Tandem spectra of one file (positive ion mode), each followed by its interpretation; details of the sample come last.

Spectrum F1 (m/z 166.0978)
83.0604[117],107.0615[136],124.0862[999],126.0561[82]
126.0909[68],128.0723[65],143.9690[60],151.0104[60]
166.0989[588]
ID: C8H12N3O+; most likely C8H11N3O as [M+H]+. No structure assigned. Estimated probability 0.82. Elutes at 8.1 min.
Assigned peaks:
  83.0604: C4H7N2+ (loss of C4H5NO)
  107.0615: C6H7N2+ (loss of C2H5NO)
  124.0862: C6H10N3+ (loss of C2H2O)
  166.0989: C8H12N3O+ precursor
Possible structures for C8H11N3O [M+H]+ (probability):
  7% CC(=O)Nc1ccc(C)c(N)n1 (in silico)
  4% CC(=O)Nc1nc(N)ccc1C (in silico)
  4% CC(=O)Nc1cc(C)cc(N)n1 (in silico)
  85% none of these

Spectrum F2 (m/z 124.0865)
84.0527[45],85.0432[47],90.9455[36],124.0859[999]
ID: Tentative composition C6H10N3+. Elutes at 7.0 min.

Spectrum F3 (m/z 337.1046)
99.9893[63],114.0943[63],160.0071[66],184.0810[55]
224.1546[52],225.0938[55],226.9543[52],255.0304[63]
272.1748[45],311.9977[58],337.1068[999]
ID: Tentative composition C18H18NaO5+. A better scan would help confirm this. Elutes at 6.8 min.

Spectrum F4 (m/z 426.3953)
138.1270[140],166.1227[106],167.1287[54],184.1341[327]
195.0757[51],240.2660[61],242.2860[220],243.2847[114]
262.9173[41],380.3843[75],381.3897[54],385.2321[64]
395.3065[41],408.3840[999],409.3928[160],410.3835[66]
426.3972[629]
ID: Composition C26H52NO3+; not identified further. A better scan would help confirm this. Estimated probability 0.96. Elutes at 7.7 min.
Assigned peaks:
  138.1270: C9H16N+
  166.1227: C10H16NO+
  184.1341: C10H18NO2+
  242.2860: C16H36N+
  408.3840: C26H50NO2+ (loss of H2O)
  426.3972: C26H52NO3+ precursor

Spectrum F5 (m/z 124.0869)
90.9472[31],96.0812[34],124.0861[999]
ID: Composition C6H10N3+; not identified further. A better scan would help confirm this. Elutes at 7.5 min.

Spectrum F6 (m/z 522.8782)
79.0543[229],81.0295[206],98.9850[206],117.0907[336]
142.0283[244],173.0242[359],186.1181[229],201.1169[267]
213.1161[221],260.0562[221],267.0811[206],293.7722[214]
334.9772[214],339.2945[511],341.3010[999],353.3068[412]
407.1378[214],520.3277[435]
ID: Low-mass fragments fit 79.0543 C6H7+. No formula scored well. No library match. Elutes at 6.7 min.

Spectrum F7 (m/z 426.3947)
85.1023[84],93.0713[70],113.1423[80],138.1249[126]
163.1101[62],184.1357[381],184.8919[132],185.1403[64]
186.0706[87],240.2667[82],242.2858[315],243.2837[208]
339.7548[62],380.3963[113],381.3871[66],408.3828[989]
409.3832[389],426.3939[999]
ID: Composition C26H52NO3+; not identified further. A better scan would help confirm this. Elutes at 7.8 min.

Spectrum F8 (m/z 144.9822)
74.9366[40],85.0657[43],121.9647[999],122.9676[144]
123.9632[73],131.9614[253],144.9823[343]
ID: Reads as inorganic or metal-containing ion. Estimated probability 0.80. Elutes at 8.2 min.

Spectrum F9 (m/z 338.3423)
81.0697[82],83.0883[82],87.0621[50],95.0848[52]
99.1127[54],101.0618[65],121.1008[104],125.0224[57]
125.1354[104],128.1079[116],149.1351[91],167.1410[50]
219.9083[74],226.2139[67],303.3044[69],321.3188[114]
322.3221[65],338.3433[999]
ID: Precursor loses H2O + NH3 to 303.3044. Low-mass fragments fit 128.1079 C7H14NO+, 121.1008 C9H13+, 81.0697 C6H9+. No formula scored well. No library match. Elutes at 8.3 min.

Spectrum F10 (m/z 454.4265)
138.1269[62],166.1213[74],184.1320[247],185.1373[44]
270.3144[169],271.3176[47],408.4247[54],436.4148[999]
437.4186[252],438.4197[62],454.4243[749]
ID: C28H56NO3+; most likely C28H55NO3 as [M+H]+. No structure assigned. A better scan would help confirm this. Estimated probability 0.75. Elutes at 8.2 min.
Assigned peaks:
  138.1269: C9H16N+
  184.1320: C10H18NO2+
  270.3144: C18H40N+
  436.4148: C28H54NO2+ (loss of H2O)
  454.4243: C28H56NO3+ precursor
Possible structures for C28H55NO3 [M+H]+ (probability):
  13% 10-(octadecylamino)-10-oxodecanoic acid, CCCCCCCCCCCCCCCCCCNC(=O)CCCCCCCCC(=O)O
  3% 4-(didodecylamino)-4-oxobutanoic acid, CCCCCCCCCCCCN(CCCCCCCCCCCC)C(=O)CCC(=O)O
  84% none of these

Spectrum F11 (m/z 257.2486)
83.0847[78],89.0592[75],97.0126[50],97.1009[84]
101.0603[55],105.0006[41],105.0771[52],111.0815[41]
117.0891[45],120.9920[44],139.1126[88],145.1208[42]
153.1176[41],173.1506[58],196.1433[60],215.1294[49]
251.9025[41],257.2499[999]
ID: C16H33O2+; most likely C16H32O2 as [M+H]+. No structure assigned. Elutes at 7.5 min.

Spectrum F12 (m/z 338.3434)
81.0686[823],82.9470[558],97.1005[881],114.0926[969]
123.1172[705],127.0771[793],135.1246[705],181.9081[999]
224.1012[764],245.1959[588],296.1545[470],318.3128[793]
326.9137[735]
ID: Composition C22H44NO+; not identified further. A better scan would help confirm this. Elutes at 7.6 min.

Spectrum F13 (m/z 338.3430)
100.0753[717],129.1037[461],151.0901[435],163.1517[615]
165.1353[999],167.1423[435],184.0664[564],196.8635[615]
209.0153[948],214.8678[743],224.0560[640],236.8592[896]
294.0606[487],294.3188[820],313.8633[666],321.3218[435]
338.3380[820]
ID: Tentative composition C22H44NO+. A better scan would help confirm this. Elutes at 7.6 min.

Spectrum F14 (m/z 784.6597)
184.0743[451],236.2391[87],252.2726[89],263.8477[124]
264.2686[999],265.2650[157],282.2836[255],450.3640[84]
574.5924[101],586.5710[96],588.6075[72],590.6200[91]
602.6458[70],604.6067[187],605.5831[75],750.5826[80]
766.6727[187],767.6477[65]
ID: No formula scored well. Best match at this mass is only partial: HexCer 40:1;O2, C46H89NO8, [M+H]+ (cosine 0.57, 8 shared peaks). Elutes at 6.9 min.

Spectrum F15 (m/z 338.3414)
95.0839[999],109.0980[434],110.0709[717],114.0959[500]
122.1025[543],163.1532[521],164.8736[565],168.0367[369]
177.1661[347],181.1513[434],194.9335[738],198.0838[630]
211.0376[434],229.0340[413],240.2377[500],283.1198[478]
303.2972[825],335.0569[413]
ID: Tentative composition C22H44NO+. A better scan would help confirm this. Elutes at 7.0 min.

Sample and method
Mass spectrometer: impact
Run type: blank
Method: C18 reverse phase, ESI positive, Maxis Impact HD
Data set: Malawi Legume Study
Tags: Stool, metabolomics
Repository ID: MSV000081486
